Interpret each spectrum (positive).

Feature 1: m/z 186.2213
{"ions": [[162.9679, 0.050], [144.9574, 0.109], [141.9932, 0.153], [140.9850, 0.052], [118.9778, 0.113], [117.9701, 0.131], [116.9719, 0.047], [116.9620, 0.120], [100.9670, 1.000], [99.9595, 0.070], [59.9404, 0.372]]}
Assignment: Tentative composition C12H28N+. The call may need more than this one scan. Much of the strong signal is not assigned to this ion. The spectrum may be mixed. Eluted at 12.3 min. Energy setting: 50.

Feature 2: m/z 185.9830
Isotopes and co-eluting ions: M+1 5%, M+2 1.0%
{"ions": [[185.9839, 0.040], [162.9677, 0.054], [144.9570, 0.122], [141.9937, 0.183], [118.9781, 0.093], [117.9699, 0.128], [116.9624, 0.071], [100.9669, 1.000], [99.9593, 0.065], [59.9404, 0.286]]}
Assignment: Reads as inorganic or metal-containing ion. Eluted at 12.4 min. Energy setting: 50.

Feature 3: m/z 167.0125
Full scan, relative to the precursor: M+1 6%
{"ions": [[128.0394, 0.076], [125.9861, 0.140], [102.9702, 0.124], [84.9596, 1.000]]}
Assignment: Reads as inorganic or metal-containing ion. Eluted at 12.4 min. Energy setting: 50.

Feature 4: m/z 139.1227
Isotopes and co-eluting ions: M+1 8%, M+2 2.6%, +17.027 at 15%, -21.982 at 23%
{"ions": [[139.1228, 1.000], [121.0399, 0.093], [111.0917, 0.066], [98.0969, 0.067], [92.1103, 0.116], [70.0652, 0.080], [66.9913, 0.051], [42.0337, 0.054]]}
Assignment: Ion formula C8H15N2+; adduct and structure open. Eluted at 12.4 min. Energy setting: 50.
Assigned peaks: 139.1228: C8H15N2+ precursor; 111.0917: C6H11N2+ (loss of C2H4); 98.0969: C6H12N+ (loss of C2H3N); 70.0652: C4H8N+ (loss of C4H7N); 42.0337: C2H4N+ (loss of C6H11N)

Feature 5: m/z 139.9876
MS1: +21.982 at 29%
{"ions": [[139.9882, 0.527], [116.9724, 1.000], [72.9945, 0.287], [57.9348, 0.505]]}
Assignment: Reads as inorganic or metal-containing ion. This scan alone may not settle the call. Eluted at 12.4 min. Energy setting: 50.

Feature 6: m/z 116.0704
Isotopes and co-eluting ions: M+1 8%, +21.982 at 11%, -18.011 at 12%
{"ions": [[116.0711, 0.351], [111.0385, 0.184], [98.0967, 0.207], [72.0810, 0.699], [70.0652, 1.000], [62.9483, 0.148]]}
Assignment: C5H10NO2+; most likely C5H9NO2 as [M+H]+. No structure assigned. Eluted at 12.4 min. Energy setting: 50.
Assigned peaks: 116.0711: C5H10NO2+ precursor; 72.0810: C4H10N+ (loss of CO2); 70.0652: C4H8N+ (loss of CH2O2)

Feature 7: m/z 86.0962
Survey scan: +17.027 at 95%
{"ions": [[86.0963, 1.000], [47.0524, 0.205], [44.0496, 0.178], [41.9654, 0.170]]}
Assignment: Tentative composition C5H12N+. Eluted at 12.4 min. Energy setting: 50.

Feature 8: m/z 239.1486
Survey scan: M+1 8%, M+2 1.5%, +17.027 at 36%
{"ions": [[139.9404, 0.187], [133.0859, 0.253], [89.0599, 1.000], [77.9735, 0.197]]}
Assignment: C10H23O6+; most likely C10H22O6 as [M+H]+. No structure assigned. Eluted at 12.4 min. Energy setting: 50.
Assigned peaks: 133.0859: C6H13O3+; 89.0599: C4H9O2+
Structure candidates for C10H22O6 [M+H]+, most likely first: pentaethylene glycol, OCCOCCOCCOCCOCCO (37%); not listed (63%)

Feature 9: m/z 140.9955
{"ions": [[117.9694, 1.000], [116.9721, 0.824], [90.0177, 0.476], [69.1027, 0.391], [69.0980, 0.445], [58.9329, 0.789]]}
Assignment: Reads as inorganic or metal-containing ion. This scan alone may not settle the call. Eluted at 12.4 min. Energy setting: 50.

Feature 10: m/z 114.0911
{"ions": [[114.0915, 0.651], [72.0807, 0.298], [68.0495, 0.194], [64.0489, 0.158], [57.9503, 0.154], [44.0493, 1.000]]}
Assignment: C6H12NO+; most likely C6H11NO as [M+H]+. No structure assigned. The spectrum may be mixed. Eluted at 12.4 min. Energy setting: 50.
Assigned peaks: 114.0915: C6H12NO+ precursor; 72.0807: C4H10N+ (loss of C2H2O); 68.0495: C4H6N+ (loss of C2H6O); 44.0493: C2H6N+ (loss of C4H6O)
Structure candidates for C6H11NO [M+H]+, most likely first: 1-(2,3-dimethylaziridin-1-yl)ethanone, CC(=O)N1C(C)C1C (9%); 1-(2,2-dimethylaziridin-1-yl)ethanone, CC(=O)N1CC1(C)C (8%); N-acetylpyrrolidine, CC(=O)N1CCCC1 (3%); not listed (80%)

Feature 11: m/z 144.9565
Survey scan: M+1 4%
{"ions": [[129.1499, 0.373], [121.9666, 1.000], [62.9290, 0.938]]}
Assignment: Reads as inorganic or metal-containing ion. This scan alone may not settle the call. Eluted at 12.4 min. Energy setting: 50.

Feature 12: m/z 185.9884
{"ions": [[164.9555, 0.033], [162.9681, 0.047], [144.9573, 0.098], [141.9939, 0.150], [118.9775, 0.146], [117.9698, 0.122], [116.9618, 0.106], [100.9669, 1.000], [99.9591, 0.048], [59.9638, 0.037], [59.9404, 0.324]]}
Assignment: Reads as inorganic or metal-containing ion. The spectrum may be mixed. Eluted at 12.4 min. Energy setting: 50.

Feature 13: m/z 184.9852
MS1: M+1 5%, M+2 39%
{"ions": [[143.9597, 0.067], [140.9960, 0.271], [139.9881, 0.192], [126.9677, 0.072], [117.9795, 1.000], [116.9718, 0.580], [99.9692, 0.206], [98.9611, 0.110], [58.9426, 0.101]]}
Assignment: Reads as inorganic or metal-containing ion. Eluted at 12.4 min. Energy setting: 50.

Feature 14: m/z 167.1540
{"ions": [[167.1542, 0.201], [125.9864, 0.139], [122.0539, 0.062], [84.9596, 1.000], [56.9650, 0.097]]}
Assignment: Reads as inorganic or metal-containing ion. The spectrum may be mixed. Eluted at 12.4 min. Energy setting: 50.

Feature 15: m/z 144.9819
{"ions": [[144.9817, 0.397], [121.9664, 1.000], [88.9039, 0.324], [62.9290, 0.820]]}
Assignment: Reads as inorganic or metal-containing ion. This scan alone may not settle the call. The spectrum may be mixed. Eluted at 12.4 min. Energy setting: 50.

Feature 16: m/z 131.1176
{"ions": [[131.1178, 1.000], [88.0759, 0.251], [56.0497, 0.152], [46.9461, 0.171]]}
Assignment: C6H15N2O+; most likely C6H14N2O as [M+H]+. No structure assigned. The spectrum may be mixed. Eluted at 12.4 min. Energy setting: 50.
Assigned peaks: 131.1178: C6H15N2O+ precursor; 88.0759: C4H10NO+ (loss of C2H5N); 56.0497: C3H6N+ (loss of C3H9NO)
Structure candidates for C6H14N2O [M+H]+, most likely first: 1-Piperazineethanol, OCCN1CCNCC1 (9%); 1-(ethylideneamino)-N-(methoxymethyl)-N-methylmethanamine, CC=NCN(C)COC (4%); not listed (87%)

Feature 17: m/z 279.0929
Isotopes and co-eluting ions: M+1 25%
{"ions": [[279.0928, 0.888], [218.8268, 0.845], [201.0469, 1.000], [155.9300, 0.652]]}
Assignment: Tentatively Triphenylphosphine oxide, O=P(c1ccccc1)(c1ccccc1)c1ccccc1 or a related isomer (C18H15OP, [M+H]+). Eluted at 12.4 min. Energy setting: 50.

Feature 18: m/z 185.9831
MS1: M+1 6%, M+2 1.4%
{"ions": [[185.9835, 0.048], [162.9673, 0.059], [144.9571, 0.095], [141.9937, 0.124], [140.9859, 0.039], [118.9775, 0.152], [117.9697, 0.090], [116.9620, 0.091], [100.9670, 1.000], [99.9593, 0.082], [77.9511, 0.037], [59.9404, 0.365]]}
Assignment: Reads as inorganic or metal-containing ion. Eluted at 12.4 min. Energy setting: 50.

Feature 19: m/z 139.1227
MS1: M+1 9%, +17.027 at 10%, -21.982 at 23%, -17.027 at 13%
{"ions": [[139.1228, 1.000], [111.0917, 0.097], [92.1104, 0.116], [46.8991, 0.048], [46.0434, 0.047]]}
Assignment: Tentative composition C8H15N2+. Eluted at 12.4 min. Energy setting: 50.

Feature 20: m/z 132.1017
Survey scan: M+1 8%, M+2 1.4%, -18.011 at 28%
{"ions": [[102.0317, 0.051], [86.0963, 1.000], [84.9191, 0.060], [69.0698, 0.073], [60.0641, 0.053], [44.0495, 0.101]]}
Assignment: Likely Leucine, CC(C)CC(N)C(=O)O or a close isomer (C6H13NO2, [M+H]+). Likely class: Carboxylic acids and derivatives. Eluted at 12.4 min. Energy setting: 50.
Assigned peaks: 86.0963: C5H12N+ (loss of CH2O2); 69.0698: C5H9+ (loss of CH5NO2); 44.0495: C2H6N+ (loss of C4H8O2)
Structure candidates for C6H13NO2 [M+H]+, most likely first: Leucine, CC(C)CC(N)C(=O)O (81%); not listed (19%)

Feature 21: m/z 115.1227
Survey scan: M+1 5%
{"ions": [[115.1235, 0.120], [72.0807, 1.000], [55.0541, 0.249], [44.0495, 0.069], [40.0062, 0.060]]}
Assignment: C6H15N2+; most likely C6H14N2 as [M+H]+. No structure assigned. Eluted at 12.4 min. Energy setting: 50.
Assigned peaks: 115.1235: C6H15N2+ precursor; 72.0807: C4H10N+ (loss of C2H5N); 55.0541: C4H7+ (loss of C2H8N2); 44.0495: C2H6N+ (loss of C4H9N)
Structure candidates for C6H14N2 [M+H]+, most likely first: 2,4,5-trimethylimidazolidine, CC1NC(C)C(C)N1 (5%); 2-methyl-1,3-diazepane, CC1NCCCCN1 (4%); N'-ethenylbutane-1,4-diamine, C=CNCCCCN (4%); 2-(aziridin-1-yl)-2-methylpropan-1-amine, CC(C)(CN)N1CC1 (3%); not listed (84%)

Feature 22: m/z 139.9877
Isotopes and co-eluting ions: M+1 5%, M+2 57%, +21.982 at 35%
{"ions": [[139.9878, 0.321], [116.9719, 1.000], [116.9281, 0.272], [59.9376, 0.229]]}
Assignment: Reads as inorganic or metal-containing ion. This scan alone may not settle the call. Eluted at 12.4 min. Energy setting: 50.

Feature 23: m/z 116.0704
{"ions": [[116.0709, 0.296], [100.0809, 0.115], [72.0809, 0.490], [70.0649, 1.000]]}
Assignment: C5H10NO2+; most likely C5H9NO2 as [M+H]+. No structure assigned. The spectrum may be mixed. Eluted at 12.5 min. Energy setting: 50.
Assigned peaks: 116.0709: C5H10NO2+ precursor; 72.0809: C4H10N+ (loss of CO2); 70.0649: C4H8N+ (loss of CH2O2)
Structure candidates for C5H9NO2 [M+H]+, most likely first: Proline, O=C(O)C1CCCN1 (26%); not listed (74%)

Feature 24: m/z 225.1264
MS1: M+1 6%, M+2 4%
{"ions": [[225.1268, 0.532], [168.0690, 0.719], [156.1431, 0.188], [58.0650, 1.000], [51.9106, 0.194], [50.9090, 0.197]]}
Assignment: Tentative composition C8H21N2O3S+. Eluted at 12.5 min. Energy setting: 50.
Assigned peaks: 225.1268: C8H21N2O3S+ precursor; 168.0690: C5H14NO3S+ (loss of C3H7N); 58.0650: C3H8N+

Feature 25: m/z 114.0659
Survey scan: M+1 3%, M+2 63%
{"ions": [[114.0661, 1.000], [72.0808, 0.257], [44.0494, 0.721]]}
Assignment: Likely Creatinine, CN1CC(=O)NC1=N (C4H7N3O, [M+H]+). This scan alone may not settle the call. Eluted at 12.5 min. Energy setting: 50.
Assigned peaks: 114.0661: C4H8N3O+ precursor; 44.0494: C2H6N+ (loss of C2H2N2O)
Structure candidates for C4H7N3O [M+H]+, most likely first: Creatinine, CN1CC(=O)NC1=N (81%); not listed (19%)

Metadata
MS platform: Thermo Orbitrap Exploris 240
Run type: blank
Study: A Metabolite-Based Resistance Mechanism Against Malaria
